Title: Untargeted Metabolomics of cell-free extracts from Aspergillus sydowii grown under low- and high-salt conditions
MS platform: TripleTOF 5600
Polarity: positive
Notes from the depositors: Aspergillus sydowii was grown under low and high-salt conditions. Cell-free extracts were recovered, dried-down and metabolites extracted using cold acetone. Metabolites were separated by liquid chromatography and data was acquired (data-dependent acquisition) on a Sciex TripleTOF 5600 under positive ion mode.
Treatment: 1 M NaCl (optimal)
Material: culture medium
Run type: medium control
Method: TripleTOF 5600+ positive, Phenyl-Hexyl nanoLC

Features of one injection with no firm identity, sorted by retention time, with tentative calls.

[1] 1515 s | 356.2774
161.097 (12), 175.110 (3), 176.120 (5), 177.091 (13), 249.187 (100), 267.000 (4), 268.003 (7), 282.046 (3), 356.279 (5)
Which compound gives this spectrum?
C20H38NO4+; most likely C20H34O4 as [M+NH4]+. No structure assigned. Much of the strong signal is not assigned to this ion.

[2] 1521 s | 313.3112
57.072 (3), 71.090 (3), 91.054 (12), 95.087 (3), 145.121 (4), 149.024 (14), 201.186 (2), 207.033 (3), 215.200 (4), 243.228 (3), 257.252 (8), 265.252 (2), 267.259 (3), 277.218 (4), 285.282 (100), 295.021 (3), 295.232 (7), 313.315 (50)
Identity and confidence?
Precursor loses C2H4 to 285.282. Tentatively the lipid FA 18:0 ethyl ester (C20H40O2, [M+H]+). A better scan would help confirm this.

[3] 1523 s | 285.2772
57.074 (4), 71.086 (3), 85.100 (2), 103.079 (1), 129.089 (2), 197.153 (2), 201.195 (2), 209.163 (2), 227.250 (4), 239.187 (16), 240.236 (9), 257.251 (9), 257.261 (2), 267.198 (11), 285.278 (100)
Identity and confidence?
Best ion formula, uncertain: C18H37O2+. A better scan would help confirm this.

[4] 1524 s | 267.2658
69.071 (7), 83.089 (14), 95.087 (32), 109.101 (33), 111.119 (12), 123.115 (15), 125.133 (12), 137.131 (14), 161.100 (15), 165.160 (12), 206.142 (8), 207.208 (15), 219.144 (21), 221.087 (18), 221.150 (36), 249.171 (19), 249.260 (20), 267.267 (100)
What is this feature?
Assigned ions: 109.101 C8H13+, 95.087 C7H11+. Best ion formula, uncertain: C18H35O+.

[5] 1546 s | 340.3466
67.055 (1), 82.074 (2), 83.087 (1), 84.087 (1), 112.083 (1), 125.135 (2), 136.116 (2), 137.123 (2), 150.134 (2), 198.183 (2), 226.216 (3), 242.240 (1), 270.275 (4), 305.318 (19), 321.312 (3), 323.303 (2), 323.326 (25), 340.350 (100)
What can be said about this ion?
Best ion formula, uncertain: C22H44NO+. What was isolated is the M+2 isotope of that ion.

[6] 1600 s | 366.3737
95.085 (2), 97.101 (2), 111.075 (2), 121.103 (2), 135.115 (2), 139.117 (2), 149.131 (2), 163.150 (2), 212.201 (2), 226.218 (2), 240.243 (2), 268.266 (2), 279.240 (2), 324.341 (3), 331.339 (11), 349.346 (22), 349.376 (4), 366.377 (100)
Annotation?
Precursor loses H2O + NH3 to 331.339. Main product ions: 349.346 C24H45O+, 331.339 C24H43+, 268.266 C17H34NO+, 226.218 C14H28NO+, 212.201 C13H26NO+, 163.150 C12H19+. Best ion formula, uncertain: C24H48NO+.

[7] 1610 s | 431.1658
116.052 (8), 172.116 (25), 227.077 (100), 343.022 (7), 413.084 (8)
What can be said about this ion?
Best ion formula, uncertain: C22H24N4NaO4+.

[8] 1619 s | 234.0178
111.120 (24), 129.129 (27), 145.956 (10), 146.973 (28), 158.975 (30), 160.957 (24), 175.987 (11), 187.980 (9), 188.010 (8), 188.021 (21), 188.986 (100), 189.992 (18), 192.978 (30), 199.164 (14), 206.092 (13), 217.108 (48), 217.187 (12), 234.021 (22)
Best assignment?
Likely inorganic or metal-containing ion. A better scan would help confirm this.

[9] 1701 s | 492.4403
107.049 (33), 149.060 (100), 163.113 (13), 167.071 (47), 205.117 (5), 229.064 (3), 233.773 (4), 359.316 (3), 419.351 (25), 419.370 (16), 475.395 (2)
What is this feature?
Peaks explained: 167.071 C9H11O3+, 149.060 C9H9O2+, 107.049 C7H7O+. Tentatively octadecyl 3-(3-tert-butyl-4-hydroxyphenyl)propanoate, CCCCCCCCCCCCCCCCCCOC(=O)CCc1ccc(O)c(C(C)(C)C)c1 or a related isomer (C31H54O3, [M+NH4]+). Class: Fatty Acyls.
Chance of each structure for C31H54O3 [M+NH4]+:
octadecyl 3-(3-tert-butyl-4-hydroxyphenyl)propanoate, CCCCCCCCCCCCCCCCCCOC(=O)CCc1ccc(O)c(C(C)(C)C)c1: 0.69
tetradecyl 3-(3,5-ditert-butyl-4-hydroxyphenyl)propanoate, CCCCCCCCCCCCCCOC(=O)CCc1cc(C(C)(C)C)c(O)c(C(C)(C)C)c1: 0.04
other: 0.27

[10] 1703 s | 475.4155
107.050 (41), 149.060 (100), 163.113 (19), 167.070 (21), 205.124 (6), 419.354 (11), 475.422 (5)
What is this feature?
Precursor loses C4H8 to 419.354. Fragment formulas: 149.060 C9H9O2+, 107.050 C7H7O+. Tentatively octadecyl 3-(3-tert-butyl-4-hydroxyphenyl)propanoate, CCCCCCCCCCCCCCCCCCOC(=O)CCc1ccc(O)c(C(C)(C)C)c1 or a related isomer (C31H54O3, [M+H]+). Class: Fatty Acyls.
Chance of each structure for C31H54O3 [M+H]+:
octadecyl 3-(3-tert-butyl-4-hydroxyphenyl)propanoate, CCCCCCCCCCCCCCCCCCOC(=O)CCc1ccc(O)c(C(C)(C)C)c1: 0.43
tetradecyl 3-(3,5-ditert-butyl-4-hydroxyphenyl)propanoate, CCCCCCCCCCCCCCOC(=O)CCc1cc(C(C)(C)C)c(O)c(C(C)(C)C)c1: 0.04
other: 0.53

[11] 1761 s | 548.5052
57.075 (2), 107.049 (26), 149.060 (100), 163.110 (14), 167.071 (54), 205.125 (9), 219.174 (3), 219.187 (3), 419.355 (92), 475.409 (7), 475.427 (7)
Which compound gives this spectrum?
Peaks explained: 419.355 C27H47O3+, 149.060 C9H9O2+. [M+NH4]+ of C35H62O3; probably Irganox 1076, CCCCCCCCCCCCCCCCCCOC(=O)CCc1cc(C(C)(C)C)c(O)c(C(C)(C)C)c1 or a near isomer. Class: Fatty Acyls.
Chance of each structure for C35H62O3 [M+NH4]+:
Irganox 1076, CCCCCCCCCCCCCCCCCCOC(=O)CCc1cc(C(C)(C)C)c(O)c(C(C)(C)C)c1: 0.73
octadecyl 3-(2,3-ditert-butyl-4-hydroxyphenyl)propanoate, CCCCCCCCCCCCCCCCCCOC(=O)CCc1ccc(O)c(C(C)(C)C)c1C(C)(C)C: 0.05
other: 0.22

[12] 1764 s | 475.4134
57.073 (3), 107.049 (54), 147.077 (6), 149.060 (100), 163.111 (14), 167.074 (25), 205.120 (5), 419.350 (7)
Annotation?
Tentatively octadecyl 3-(3-tert-butyl-4-hydroxyphenyl)propanoate, CCCCCCCCCCCCCCCCCCOC(=O)CCc1ccc(O)c(C(C)(C)C)c1 or a related isomer (C31H54O3, [M+H]+). Class: Fatty Acyls.
Chance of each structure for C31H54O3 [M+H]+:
octadecyl 3-(3-tert-butyl-4-hydroxyphenyl)propanoate, CCCCCCCCCCCCCCCCCCOC(=O)CCc1ccc(O)c(C(C)(C)C)c1: 0.42
tetradecyl 3-(3,5-ditert-butyl-4-hydroxyphenyl)propanoate, CCCCCCCCCCCCCCOC(=O)CCc1cc(C(C)(C)C)c(O)c(C(C)(C)C)c1: 0.04
other: 0.54
